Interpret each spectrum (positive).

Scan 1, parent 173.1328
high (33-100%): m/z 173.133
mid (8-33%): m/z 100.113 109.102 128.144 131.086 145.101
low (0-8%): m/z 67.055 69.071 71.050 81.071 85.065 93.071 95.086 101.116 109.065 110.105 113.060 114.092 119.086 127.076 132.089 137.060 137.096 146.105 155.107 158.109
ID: Low-mass fragments fit 145.101 C11H13+, 131.086 C10H11+, 119.086 C9H11+, 95.086 C7H11+, 93.071 C7H9+, 81.071 C6H9+, 67.055 C5H7+. No confident formula. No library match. Observed at 1660 s.

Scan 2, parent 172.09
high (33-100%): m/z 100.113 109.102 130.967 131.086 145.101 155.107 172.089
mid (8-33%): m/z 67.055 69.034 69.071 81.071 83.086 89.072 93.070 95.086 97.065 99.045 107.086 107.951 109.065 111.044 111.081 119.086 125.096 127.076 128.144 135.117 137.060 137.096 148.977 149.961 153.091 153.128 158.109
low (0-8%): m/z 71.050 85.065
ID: Low-mass fragments fit 131.086 C10H11+, 125.096 C8H13O+, 119.086 C9H11+, 109.102 C8H13+, 107.086 C8H11+, 95.086 C7H11+, 93.070 C7H9+, 83.086 C6H11+, 81.071 C6H9+, 69.071 C5H9+, 67.055 C5H7+. No confident formula. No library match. Observed at 1664 s.

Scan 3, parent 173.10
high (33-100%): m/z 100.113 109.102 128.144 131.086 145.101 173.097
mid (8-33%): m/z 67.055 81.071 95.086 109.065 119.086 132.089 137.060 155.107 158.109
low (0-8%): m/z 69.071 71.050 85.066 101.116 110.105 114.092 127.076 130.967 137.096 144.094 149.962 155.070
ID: Low-mass fragments fit 109.102 C8H13+, 100.113 C6H14N+, 95.086 C7H11+, 81.071 C6H9+, 67.055 C5H7+. No confident formula. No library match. Observed at 1663 s.

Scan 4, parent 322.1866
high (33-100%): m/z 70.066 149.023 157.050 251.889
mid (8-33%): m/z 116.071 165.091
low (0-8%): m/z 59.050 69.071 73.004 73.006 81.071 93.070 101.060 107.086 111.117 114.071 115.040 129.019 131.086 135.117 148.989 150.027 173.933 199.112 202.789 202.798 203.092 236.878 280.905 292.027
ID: Low-mass fragments fit 116.071 C5H10NO2+, 111.117 C8H15+, 107.086 C8H11+, 101.060 C5H9O2+, 93.070 C7H9+, 81.071 C6H9+, 70.066 C4H8N+, 69.071 C5H9+, 59.050 C3H7O+. Possible markers: 70.066 (proline immonium). No confident formula. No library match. Observed at 1668 s.

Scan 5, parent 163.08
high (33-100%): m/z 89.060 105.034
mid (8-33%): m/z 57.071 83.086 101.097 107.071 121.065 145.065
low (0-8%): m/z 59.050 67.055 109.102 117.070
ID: Low-mass fragments fit 101.097 C6H13O+, 89.060 C4H9O2+, 83.086 C6H11+, 59.050 C3H7O+, 57.071 C4H9+. Possible markers: 89.060 (polyethylene glycol unit). No confident formula. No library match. Observed at 1658 s.

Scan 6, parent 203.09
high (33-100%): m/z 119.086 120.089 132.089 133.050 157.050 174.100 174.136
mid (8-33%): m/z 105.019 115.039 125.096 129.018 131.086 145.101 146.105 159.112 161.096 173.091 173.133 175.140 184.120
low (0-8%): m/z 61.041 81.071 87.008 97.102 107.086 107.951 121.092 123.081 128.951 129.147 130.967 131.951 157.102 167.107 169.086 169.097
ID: Low-mass fragments fit 145.101 C11H13+, 131.086 C10H11+, 125.096 C8H13O+, 119.086 C9H11+, 115.039 C5H7O3+, 105.019 C3H5O4+. No confident formula. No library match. Observed at 1660 s.

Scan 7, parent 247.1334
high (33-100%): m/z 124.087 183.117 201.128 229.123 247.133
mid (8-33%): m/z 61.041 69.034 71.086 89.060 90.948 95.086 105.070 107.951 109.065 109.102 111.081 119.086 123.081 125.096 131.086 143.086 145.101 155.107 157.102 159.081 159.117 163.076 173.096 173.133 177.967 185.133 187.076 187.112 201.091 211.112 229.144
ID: Low-mass fragments fit 173.133 C13H17+, 159.117 C12H15+, 157.102 C12H13+, 145.101 C11H13+, 143.086 C11H11+, 131.086 C10H11+, 125.096 C8H13O+, 124.087 C6H10N3+, 123.081 C8H11O+, 119.086 C9H11+, 111.081 C7H11O+, 109.102 C8H13+, 109.065 C7H9O+, 105.070 C8H9+, 95.086 C7H11+, 89.060 C4H9O2+, 71.086 C5H11+, 69.034 C4H5O+. No confident formula. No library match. Observed at 1669 s.

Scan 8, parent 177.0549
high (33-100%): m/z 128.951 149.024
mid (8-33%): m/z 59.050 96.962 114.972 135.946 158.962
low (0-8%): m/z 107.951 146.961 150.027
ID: Low-mass fragments fit 59.050 C3H7O+. No confident formula. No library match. Observed at 1655 s.

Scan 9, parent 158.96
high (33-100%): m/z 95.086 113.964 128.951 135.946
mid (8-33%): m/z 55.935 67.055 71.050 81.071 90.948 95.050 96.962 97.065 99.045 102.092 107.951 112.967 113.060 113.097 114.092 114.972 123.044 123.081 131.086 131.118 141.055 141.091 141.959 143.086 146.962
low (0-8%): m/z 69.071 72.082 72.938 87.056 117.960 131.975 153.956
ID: No confident formula. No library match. Observed at 1663 s.

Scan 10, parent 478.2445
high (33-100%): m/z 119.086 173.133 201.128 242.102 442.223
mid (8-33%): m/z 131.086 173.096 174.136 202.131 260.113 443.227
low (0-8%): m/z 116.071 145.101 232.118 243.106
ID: Low-mass fragments fit 173.133 C13H17+, 131.086 C10H11+, 119.086 C9H11+. No confident formula. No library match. Observed at 1665 s.

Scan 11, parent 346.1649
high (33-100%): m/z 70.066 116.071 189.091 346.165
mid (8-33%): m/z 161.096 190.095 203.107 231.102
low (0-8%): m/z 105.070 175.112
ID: Low-mass fragments fit 116.071 C5H10NO2+, 70.066 C4H8N+. Possible markers: 70.066 (proline immonium). No confident formula. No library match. Observed at 1663 s.

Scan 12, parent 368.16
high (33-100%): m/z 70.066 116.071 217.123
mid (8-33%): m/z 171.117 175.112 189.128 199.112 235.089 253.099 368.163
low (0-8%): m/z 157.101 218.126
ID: Low-mass fragments fit 171.117 C13H15+, 157.101 C12H13+, 116.071 C5H10NO2+, 70.066 C4H8N+. Possible markers: 70.066 (proline immonium). No confident formula. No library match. Observed at 1663 s.

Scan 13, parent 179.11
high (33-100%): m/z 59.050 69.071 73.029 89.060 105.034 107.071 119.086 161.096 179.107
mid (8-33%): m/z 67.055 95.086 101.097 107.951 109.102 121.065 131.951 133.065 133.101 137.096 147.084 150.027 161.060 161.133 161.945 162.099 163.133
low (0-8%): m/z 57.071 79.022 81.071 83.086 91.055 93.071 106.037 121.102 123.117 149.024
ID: Low-mass fragments fit 101.097 C6H13O+, 89.060 C4H9O2+, 59.050 C3H7O+, 57.071 C4H9+. Possible markers: 89.060 (polyethylene glycol unit). No confident formula. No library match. Observed at 1658 s.

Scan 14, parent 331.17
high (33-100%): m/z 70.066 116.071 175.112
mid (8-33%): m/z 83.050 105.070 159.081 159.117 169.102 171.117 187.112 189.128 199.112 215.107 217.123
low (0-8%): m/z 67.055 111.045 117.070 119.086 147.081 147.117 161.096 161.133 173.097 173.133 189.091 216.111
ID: Low-mass fragments fit 171.117 C13H15+, 169.102 C13H13+, 161.133 C12H17+, 159.117 C12H15+, 116.071 C5H10NO2+, 111.045 C6H7O2+, 105.070 C8H9+, 83.050 C5H7O+, 70.066 C4H8N+, 67.055 C5H7+. Possible markers: 70.066 (proline immonium). No confident formula. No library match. Observed at 1657 s.

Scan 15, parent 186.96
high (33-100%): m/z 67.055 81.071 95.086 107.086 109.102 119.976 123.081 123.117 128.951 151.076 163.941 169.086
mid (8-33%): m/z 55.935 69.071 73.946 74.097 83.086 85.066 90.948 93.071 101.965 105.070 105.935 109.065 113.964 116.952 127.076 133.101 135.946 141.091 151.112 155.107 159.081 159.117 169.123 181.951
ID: No confident formula. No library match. Observed at 1659 s.

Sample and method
Sample origin: Aspergillus aculeatus
Acquired on: Q Exactive
Data set: FAC-MS A terreus
Accession: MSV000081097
